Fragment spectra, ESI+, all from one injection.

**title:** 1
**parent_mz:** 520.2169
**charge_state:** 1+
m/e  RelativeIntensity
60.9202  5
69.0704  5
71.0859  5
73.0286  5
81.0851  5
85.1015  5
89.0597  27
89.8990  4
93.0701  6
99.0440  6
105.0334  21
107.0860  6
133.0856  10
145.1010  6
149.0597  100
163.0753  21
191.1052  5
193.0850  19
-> Tentative composition C26H34NO10+. Another ion of the same compound would help confirm this. tR 360 s.

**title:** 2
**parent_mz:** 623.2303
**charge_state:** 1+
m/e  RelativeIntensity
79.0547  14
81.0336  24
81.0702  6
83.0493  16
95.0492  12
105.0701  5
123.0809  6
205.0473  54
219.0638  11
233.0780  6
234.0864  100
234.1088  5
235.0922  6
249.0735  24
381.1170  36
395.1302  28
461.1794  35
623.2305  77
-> Main product ions: 395.1302 C17H24NaO9+, 249.0735 C11H14NaO5+, 205.0473 C9H10NaO4+, 81.0336 C5H5O+. C28H40NaO14+; most likely C28H40O14 as [M+Na]+. No structure assigned. tR 171 s.
Ranked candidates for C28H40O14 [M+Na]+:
- COc1cc(CCCO)cc(OC)c1OC(CO)C(O)c1cc(OC)c(OC2OC(CO)C(O)C(O)C2O)c(OC)c1 (in silico) (16%)
- other (84%)

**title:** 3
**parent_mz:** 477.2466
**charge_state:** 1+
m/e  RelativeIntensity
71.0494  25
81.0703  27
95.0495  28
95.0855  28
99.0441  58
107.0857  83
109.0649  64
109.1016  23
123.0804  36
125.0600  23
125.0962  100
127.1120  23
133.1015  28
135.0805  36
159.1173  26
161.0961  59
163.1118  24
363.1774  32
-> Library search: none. No formula scored well. By mass alone: 125.0962 C8H13O+, 109.0649 C7H9O+, 107.0857 C8H11+. tR 217 s.

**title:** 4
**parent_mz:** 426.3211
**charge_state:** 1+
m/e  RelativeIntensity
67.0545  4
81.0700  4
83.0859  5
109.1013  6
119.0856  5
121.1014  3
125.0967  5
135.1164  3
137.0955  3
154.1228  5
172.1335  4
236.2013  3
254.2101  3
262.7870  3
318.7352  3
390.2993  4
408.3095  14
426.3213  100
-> The ion is C24H44NO5+. tR 371 s.

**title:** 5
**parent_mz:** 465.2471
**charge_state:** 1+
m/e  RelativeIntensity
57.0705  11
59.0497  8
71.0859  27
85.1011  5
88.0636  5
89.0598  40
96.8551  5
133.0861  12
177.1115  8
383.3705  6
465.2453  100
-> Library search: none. No formula scored well. By mass alone: 133.0861 C6H13O3+, 89.0598 C4H9O2+, 71.0859 C5H11+. tR 466 s.

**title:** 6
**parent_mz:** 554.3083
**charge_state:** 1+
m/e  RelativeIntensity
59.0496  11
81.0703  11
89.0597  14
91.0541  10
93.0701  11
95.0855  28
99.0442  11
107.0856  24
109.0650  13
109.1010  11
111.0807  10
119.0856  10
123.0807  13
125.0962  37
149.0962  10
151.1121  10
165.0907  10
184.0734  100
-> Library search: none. Formula candidates: C25H49NO10P+ 0.45; C30H45NNaO7+ 0.12. By mass alone: 125.0962 C8H13O+, 107.0856 C8H11+, 95.0855 C7H11+. tR 282 s.

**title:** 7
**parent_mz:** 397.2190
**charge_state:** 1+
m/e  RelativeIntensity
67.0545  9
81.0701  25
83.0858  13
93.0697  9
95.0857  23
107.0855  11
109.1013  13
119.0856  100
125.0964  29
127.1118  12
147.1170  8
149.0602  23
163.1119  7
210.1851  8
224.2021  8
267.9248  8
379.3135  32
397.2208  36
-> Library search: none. No formula scored well. By mass alone: 125.0964 C8H13O+, 119.0856 C9H11+, 81.0701 C6H9+. tR 332 s.

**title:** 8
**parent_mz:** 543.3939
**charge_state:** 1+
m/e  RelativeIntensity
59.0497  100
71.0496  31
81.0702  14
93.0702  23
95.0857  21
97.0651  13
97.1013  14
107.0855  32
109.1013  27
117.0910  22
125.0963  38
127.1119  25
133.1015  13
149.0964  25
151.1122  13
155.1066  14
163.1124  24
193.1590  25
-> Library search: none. Formula candidates: C36H51N2O2+ 0.66. By mass alone: 125.0963 C8H13O+, 107.0855 C8H11+, 59.0497 C3H7O+. tR 291 s.

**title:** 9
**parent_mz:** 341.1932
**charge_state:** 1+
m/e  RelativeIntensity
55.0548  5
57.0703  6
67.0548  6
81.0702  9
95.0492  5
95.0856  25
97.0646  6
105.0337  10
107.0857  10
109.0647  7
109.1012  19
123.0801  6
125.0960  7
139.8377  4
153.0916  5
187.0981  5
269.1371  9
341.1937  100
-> [M+H-H2O]+ of C22H30O2S; best candidate, uncertain: Salirasib, CC(C)=CCCC(C)=CCCC(C)=CCSc1ccccc1C(=O)O. tR 331 s.
Ranked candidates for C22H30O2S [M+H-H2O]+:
- Salirasib, CC(C)=CCCC(C)=CCCC(C)=CCSc1ccccc1C(=O)O (56%)
- other (44%)

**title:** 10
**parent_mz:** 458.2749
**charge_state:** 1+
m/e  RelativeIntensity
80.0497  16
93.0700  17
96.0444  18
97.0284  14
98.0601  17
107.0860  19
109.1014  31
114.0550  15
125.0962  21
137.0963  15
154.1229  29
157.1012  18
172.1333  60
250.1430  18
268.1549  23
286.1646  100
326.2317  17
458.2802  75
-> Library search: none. Formula candidates: C23H40NO8+ 0.81. By mass alone: 172.1333 C9H18NO2+, 154.1229 C9H16NO+, 109.1014 C8H13+. tR 273 s.

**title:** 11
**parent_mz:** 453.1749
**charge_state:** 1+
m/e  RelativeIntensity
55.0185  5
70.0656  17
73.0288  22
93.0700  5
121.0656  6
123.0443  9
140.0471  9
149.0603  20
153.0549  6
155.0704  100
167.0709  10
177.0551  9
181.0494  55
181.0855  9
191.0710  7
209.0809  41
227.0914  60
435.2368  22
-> The ion at 227.0914 would be the monomer if this is a proton-bound dimer. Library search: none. No formula scored well. By mass alone: 155.0704 C8H11O3+, 73.0288 C3H5O2+, 70.0656 C4H8N+. tR 173 s.

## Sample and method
Mass spectrometer: Q Exactive
Method: C18 RP-UHPLC Q Exactive positive
Run type: blank
Data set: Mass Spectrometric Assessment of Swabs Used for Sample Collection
Keywords: Swab, metabolomics, GNPS, feces
